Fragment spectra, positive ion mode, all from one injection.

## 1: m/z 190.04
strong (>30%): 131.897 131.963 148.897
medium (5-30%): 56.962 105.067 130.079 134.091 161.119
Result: Reads as inorganic or metal-containing ion. A better scan would help confirm this. RT = 12.6 min

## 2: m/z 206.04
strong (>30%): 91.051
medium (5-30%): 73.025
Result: Reads as inorganic or metal-containing ion. A better scan would help confirm this. RT = 12.6 min

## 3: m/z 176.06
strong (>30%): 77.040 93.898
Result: Reads as inorganic or metal-containing ion. A better scan would help confirm this. RT = 12.7 min

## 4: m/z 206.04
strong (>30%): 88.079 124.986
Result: Reads as inorganic or metal-containing ion. A better scan would help confirm this. RT = 12.7 min

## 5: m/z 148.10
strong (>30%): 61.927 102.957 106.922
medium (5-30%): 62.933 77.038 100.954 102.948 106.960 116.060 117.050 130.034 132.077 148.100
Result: Reads as inorganic or metal-containing ion. A better scan would help confirm this. RT = 12.7 min

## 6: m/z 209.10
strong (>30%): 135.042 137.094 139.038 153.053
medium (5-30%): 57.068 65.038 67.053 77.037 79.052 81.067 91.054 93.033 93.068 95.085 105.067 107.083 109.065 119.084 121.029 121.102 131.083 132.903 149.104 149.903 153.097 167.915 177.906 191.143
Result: Reads as inorganic or metal-containing ion. A better scan would help confirm this. RT = 12.7 min

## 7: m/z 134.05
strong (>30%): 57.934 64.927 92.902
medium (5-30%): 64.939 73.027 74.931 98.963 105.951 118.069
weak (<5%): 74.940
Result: Reads as inorganic or metal-containing ion. RT = 12.7 min

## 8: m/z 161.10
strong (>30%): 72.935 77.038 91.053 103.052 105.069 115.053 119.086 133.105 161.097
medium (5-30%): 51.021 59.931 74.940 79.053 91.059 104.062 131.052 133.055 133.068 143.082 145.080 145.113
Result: No confident formula. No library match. RT = 12.8 min

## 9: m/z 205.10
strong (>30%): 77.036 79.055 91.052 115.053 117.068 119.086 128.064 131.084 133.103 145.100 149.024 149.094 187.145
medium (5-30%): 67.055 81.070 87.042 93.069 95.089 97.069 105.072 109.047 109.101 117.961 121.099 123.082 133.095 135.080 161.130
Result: By mass alone: 109.101 C8H13+, 81.070 C6H9+. No confident formula. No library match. RT = 12.8 min

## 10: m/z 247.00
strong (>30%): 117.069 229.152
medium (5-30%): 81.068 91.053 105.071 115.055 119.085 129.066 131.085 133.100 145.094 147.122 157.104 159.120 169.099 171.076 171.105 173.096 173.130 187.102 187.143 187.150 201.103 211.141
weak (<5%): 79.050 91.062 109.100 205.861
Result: No confident formula. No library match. RT = 12.8 min

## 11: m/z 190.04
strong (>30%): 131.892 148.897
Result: Reads as inorganic or metal-containing ion. A better scan would help confirm this. RT = 12.8 min

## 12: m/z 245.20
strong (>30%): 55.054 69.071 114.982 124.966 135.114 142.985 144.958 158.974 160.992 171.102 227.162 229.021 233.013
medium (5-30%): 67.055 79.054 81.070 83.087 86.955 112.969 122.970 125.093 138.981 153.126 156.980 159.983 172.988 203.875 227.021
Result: Reads as inorganic or metal-containing ion. A better scan would help confirm this. The spectrum may be mixed. RT = 12.9 min

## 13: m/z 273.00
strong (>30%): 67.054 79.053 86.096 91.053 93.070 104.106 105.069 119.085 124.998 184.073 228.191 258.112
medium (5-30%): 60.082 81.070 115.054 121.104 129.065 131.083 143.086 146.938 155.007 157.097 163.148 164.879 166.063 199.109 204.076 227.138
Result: Reads as inorganic or metal-containing ion. A better scan would help confirm this. RT = 12.9 min

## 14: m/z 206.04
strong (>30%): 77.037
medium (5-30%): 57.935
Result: Reads as siloxane background ion. A better scan would help confirm this. RT = 13.0 min

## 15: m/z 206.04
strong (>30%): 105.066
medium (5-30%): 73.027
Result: Reads as siloxane background ion. A better scan would help confirm this. RT = 13.0 min

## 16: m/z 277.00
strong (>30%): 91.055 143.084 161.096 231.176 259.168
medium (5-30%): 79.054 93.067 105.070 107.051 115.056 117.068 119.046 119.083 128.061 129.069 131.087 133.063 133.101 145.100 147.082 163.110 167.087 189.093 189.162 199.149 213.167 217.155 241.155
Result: No confident formula. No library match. RT = 13.1 min

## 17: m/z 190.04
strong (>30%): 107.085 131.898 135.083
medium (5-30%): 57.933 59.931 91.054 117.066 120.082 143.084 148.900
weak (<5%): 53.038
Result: Reads as inorganic or metal-containing ion. A better scan would help confirm this. RT = 13.1 min

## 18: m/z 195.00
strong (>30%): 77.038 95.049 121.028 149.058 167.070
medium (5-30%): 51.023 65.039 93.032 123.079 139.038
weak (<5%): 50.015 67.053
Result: No confident formula. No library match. RT = 13.1 min

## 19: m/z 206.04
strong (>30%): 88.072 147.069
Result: Reads as siloxane background ion. A better scan would help confirm this. RT = 13.1 min

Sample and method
Source: Mus musculus
Instrument: ABI Sciex 5600 TripleTOF
Sample: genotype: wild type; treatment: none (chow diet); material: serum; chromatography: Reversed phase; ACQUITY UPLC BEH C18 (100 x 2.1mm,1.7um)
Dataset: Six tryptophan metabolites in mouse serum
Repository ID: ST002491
